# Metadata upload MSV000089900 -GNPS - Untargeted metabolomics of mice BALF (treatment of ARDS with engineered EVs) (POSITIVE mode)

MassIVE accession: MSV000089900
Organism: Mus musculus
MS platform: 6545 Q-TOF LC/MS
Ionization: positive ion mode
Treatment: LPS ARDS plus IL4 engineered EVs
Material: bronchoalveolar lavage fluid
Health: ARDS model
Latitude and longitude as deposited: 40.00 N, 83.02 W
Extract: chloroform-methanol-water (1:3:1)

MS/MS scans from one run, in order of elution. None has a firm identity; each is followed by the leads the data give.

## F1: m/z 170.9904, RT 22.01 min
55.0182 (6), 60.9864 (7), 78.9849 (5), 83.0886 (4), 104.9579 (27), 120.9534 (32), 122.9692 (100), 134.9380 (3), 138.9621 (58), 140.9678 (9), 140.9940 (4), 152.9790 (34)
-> Likely inorganic or metal-containing ion. Confidence 0.80.

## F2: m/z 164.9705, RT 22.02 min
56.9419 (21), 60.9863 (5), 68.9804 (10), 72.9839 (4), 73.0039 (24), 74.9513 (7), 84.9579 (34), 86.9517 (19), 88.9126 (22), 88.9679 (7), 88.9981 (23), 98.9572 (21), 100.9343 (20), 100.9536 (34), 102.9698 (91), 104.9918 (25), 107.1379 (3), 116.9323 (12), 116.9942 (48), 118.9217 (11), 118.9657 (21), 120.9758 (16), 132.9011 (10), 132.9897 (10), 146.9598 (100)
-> Likely inorganic or metal-containing ion. Confidence 0.80.

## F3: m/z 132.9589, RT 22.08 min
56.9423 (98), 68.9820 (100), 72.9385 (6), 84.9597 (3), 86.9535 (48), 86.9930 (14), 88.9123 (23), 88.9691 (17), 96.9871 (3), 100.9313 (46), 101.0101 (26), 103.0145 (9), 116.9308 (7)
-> Likely inorganic or metal-containing ion. Confidence 0.80.

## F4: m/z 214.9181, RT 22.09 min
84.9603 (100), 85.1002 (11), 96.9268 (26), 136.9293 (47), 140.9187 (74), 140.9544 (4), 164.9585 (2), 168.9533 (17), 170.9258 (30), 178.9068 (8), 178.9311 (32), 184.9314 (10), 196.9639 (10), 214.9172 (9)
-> Likely inorganic or metal-containing ion. Confidence 0.80.

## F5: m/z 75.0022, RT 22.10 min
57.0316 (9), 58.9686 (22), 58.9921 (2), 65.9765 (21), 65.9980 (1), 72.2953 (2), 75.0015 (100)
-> Likely inorganic or metal-containing ion. Confidence 0.80.

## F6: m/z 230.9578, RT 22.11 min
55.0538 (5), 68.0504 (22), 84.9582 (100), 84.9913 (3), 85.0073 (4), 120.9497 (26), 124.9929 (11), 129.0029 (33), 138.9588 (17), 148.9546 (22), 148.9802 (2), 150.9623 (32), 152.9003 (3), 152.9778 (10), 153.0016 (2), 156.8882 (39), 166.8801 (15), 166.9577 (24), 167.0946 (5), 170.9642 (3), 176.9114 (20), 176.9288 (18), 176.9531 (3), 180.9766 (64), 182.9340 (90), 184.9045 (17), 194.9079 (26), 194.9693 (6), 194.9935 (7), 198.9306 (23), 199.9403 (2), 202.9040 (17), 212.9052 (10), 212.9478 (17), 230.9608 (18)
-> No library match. No confident formula. Losses from the precursor: H2O to 212.9478, CH4O to 198.9306.

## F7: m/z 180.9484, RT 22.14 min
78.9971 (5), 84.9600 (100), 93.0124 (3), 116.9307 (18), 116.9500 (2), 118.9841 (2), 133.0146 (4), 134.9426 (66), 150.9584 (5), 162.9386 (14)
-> Likely inorganic or metal-containing ion. Confidence 0.80.

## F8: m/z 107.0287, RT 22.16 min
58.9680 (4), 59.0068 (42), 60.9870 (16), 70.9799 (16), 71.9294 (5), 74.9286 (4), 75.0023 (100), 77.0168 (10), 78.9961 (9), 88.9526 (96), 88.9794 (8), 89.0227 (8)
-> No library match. No confident formula. Losses from the precursor: CH4O to 75.0023, C2H6O to 60.9870.
